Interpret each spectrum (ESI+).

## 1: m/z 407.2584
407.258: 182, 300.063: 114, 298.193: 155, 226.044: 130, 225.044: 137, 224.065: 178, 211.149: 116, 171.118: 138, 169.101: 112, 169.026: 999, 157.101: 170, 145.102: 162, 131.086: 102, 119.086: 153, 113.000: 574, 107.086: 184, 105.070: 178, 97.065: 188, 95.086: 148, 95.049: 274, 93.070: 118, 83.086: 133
Ion formula probably C27H35O3+. This scan alone may not settle the call. Estimated probability 0.77. RT = 5.3 min

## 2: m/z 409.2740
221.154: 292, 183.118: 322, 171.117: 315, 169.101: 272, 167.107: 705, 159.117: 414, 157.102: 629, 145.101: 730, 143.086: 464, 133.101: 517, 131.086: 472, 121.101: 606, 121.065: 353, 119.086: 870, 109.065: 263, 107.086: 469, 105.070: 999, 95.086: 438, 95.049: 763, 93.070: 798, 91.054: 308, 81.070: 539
Ion C27H37O3+, likely [M+H]+ of C27H36O3; structure open. Estimated probability 0.76. RT = 5.1 min.
Chance of each structure for C27H36O3 [M+H]+: Apo-10'-violaxanthal, CC(C=CC=O)=CC=CC=C(C)C=CC=C(C)C=CC12OC1(C)CC(O)CC2(C)C (0.16); CC(C=CC=O)=CC=CC=C(C)C=CC=C(C)C1C=C2C(C)(C)CC(O)CC2(C)O1 (in silico) (0.07); not listed (0.77)

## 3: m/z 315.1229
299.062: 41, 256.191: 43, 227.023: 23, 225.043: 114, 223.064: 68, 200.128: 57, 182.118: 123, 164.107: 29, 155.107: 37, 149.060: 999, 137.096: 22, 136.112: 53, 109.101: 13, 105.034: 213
Likely Diethylene glycol dibenzoate, O=C(OCCOCCOC(=O)c1ccccc1)c1ccccc1 (C18H18O5, [M+H]+). Estimated probability 0.83. RT = 5.0 min.
Chance of each structure for C18H18O5 [M+H]+: Diethylene glycol dibenzoate, O=C(OCCOCCOC(=O)c1ccccc1)c1ccccc1 (0.83); not listed (0.17)

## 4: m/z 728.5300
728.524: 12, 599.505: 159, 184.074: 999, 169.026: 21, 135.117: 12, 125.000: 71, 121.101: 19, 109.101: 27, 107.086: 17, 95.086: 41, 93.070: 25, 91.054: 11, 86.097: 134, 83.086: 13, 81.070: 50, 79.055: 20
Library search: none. Ranked ion formulas (unconfirmed): C38H75NNaO10+, score 0.56. Top candidate: [M+Na]+ of C38H75NO10. Small ions: 86.097 C5H12N+, 81.070 C6H9+. RT = 5.4 min

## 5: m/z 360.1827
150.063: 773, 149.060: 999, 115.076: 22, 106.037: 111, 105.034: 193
Ion formula probably C20H26NO5+. Estimated probability 0.53. RT = 5.0 min

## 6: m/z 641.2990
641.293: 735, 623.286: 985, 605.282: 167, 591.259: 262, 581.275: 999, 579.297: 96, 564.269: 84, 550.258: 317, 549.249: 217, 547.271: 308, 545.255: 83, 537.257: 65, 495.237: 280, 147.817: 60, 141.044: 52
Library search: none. Ranked ion formulas (unconfirmed): C36H41N4O7+, score 0.17. Mass differences fit H2O to 623.286, C2H4O2 to 581.275. Small ions: 141.044 C9H5N2+. RT = 5.5 min

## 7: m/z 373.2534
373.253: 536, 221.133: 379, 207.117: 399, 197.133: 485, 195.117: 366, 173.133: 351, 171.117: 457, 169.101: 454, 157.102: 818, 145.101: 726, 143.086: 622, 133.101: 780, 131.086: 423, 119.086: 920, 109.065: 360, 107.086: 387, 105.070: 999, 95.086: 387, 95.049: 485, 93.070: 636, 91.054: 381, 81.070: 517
Ion formula probably C27H33O+. Another ion of the same compound would help confirm this. Estimated probability 0.78. RT = 5.1 min

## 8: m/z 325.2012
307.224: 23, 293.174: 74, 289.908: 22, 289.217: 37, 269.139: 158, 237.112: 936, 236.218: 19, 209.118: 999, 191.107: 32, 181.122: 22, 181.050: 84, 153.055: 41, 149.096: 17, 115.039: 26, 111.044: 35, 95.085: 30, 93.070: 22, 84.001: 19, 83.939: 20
Fragments: 269.139 C14H21O5+, 237.112 C13H17O4+, 209.118 C12H17O3+. Ion C18H29O5+, likely [M+H]+ of C18H28O5; structure open. Estimated probability 0.83. RT = 5.1 min

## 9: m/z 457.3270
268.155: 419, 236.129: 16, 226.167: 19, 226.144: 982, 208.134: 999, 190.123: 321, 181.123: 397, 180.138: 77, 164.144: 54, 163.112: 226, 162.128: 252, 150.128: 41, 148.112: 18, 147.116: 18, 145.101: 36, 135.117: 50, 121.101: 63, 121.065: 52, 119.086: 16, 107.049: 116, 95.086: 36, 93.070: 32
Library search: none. Ranked ion formulas (unconfirmed): C24H45N2O6+, score 0.23. Small ions: 164.144 C11H18N+, 163.112 C11H15O+, 162.128 C11H16N+, 121.101 C9H13+, 107.049 C7H7O+. RT = 5.5 min

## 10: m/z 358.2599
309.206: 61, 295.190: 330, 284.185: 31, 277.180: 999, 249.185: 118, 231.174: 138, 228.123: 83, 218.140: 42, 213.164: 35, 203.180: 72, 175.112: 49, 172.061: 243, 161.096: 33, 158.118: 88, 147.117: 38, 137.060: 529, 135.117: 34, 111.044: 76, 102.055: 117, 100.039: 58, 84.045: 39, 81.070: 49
Fragments: 295.190 C17H27O4+, 277.180 C17H25O3+, 249.185 C16H25O2+, 231.174 C16H23O+, 172.061 C7H10NO4+, 137.060 C8H9O2+. Ion formula probably C19H36NO5+. Estimated probability 0.62. RT = 5.3 min

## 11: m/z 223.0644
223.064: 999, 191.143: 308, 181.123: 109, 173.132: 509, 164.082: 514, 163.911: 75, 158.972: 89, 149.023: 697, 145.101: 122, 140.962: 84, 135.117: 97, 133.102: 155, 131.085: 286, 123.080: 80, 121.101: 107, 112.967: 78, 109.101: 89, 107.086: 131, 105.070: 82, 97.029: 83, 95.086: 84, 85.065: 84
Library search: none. Formula: undetermined. Small ions: 145.101 C11H13+, 131.085 C10H11+, 107.086 C8H11+, 105.070 C8H9+, 95.086 C7H11+, 85.065 C5H9O+. RT = 5.3 min

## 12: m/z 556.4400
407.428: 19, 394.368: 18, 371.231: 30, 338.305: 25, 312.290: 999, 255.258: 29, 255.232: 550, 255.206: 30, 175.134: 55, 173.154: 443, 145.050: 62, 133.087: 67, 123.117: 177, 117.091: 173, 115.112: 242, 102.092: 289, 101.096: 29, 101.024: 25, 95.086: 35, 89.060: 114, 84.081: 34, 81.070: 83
Ion formula probably C28H62NO9+. Likely class: Organooxygen compounds. This scan alone may not settle the call. Estimated probability 0.88. RT = 5.3 min

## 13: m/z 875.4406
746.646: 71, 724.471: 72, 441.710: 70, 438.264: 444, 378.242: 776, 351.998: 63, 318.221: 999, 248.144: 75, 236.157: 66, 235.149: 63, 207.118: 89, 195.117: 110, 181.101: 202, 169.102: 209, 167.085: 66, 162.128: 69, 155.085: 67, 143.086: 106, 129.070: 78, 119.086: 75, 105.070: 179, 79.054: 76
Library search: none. Formula: undetermined. Small ions: 169.102 C13H13+, 162.128 C11H16N+, 155.085 C12H11+, 143.086 C11H11+, 129.070 C10H9+, 119.086 C9H11+, 105.070 C8H9+, 79.054 C6H7+. RT = 5.1 min

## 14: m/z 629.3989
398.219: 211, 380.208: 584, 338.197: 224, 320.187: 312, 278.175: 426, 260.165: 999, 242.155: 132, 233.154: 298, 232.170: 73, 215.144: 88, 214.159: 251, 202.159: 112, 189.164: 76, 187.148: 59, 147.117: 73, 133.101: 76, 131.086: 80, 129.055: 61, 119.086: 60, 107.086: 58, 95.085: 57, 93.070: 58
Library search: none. Formula: undetermined. Small ions: 147.117 C11H15+, 133.101 C10H13+, 131.086 C10H11+, 129.055 C6H9O3+, 119.086 C9H11+, 107.086 C8H11+, 95.085 C7H11+, 93.070 C7H9+. RT = 5.5 min

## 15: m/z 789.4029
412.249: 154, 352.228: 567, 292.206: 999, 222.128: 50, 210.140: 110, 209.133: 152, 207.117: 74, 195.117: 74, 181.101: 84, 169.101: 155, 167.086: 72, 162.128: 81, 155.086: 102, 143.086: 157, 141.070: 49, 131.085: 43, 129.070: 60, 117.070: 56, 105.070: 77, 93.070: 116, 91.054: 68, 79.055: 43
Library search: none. Formula: undetermined. Small ions: 169.101 C13H13+, 162.128 C11H16N+, 155.086 C12H11+, 143.086 C11H11+, 129.070 C10H9+, 105.070 C8H9+, 93.070 C7H9+, 91.054 C7H7+. RT = 5.0 min

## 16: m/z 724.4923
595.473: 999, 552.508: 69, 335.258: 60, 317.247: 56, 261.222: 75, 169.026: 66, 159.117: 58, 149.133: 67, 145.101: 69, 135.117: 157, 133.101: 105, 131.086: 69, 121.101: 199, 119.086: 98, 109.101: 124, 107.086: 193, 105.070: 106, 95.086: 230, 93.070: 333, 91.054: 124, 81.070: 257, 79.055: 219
Ion formula probably C38H72NNaO8P+. Another ion of the same compound would help confirm this. Estimated probability 0.89. RT = 5.5 min

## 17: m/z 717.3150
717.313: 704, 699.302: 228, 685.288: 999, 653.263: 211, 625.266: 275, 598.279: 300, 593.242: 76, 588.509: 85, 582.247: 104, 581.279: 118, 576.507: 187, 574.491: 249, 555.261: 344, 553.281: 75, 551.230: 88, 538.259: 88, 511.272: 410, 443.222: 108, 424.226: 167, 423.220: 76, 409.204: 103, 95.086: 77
Ion formula probably C38H45N4O10+. Estimated probability 0.67. RT = 5.6 min.
Chance of each structure for C38H44N4O10 [M+H]+: COC(=O)CCc1c(CC(=O)OC)c2cc3nc(cc4nc(cc5[nH]c(cc1[nH]2)c(CCC(=O)OC)c5CC(=O)OC)C(C)(O)C4(C)O)C(C)=C3C (0.11); COC(=O)CCc1c(CC(=O)OC)c2cc3nc(cc4[nH]c(cc5nc(cc1[nH]2)C(O)(CCC(=O)OC)C5(O)CC(=O)OC)c(C)c4C)C(C)=C3C (0.07); not listed (0.82)

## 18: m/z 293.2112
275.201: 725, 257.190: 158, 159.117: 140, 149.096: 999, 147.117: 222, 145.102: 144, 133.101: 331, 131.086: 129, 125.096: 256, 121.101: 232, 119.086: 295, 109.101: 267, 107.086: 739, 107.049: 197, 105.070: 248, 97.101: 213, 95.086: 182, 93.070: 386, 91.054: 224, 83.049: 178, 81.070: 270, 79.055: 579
Peaks explained: 149.096 C10H13O+, 107.086 C8H11+. A weak lead: FA 18:4;O, C18H28O3, [M+H]+. Estimated probability 0.54. RT = 5.1 min

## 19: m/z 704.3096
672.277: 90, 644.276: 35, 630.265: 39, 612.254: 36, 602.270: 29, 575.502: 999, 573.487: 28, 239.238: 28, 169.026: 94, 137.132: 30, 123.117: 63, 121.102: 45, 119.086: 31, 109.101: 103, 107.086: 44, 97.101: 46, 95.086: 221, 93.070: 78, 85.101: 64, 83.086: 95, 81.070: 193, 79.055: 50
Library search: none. Formula: undetermined. Small ions: 123.117 C9H15+, 109.101 C8H13+, 95.086 C7H11+, 93.070 C7H9+, 85.101 C6H13+, 83.086 C6H11+, 81.070 C6H9+, 79.055 C6H7+. RT = 5.2 min

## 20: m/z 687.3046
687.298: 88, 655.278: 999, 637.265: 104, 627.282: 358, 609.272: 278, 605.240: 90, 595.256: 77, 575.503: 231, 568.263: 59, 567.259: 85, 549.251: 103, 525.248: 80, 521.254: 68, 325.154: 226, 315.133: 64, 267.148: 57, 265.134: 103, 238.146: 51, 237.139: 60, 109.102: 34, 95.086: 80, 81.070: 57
Fragments: 655.278 C36H39N4O8+, 637.265 C36H37N4O7+, 627.282 C35H39N4O7+, 609.272 C35H37N4O6+, 325.154 C19H21N2O3+, 265.134 C17H17N2O+. Ion C37H43N4O9+, likely [M+H]+ of C37H42N4O9; structure open. Likely class: Tetrapyrroles and derivatives. Estimated probability 0.79. RT = 5.3 min

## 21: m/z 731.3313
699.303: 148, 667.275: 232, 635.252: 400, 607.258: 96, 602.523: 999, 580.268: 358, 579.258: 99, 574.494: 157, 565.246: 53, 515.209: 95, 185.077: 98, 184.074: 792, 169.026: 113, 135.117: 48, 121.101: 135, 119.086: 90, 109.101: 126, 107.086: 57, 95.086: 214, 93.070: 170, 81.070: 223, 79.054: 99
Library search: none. Formula: undetermined. Mass differences fit CH4O to 699.303. Small ions: 121.101 C9H13+, 119.086 C9H11+, 109.101 C8H13+, 107.086 C8H11+, 95.086 C7H11+, 93.070 C7H9+, 81.070 C6H9+, 79.054 C6H7+. RT = 5.5 min

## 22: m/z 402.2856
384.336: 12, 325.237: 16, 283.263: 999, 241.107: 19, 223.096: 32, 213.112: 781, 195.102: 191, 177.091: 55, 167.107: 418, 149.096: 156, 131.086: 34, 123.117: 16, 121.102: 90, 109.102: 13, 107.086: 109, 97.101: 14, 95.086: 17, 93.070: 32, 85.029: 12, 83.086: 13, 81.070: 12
Ion formula probably C21H40NO6+. Estimated probability 0.66. RT = 5.4 min

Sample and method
Sample origin: Cucumis melo (melon)
Acquired on: Q Exactive
Material: leaves
Treatment: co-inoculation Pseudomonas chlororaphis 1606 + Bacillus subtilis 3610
Time: 5 days
Data set: bacterized leaves
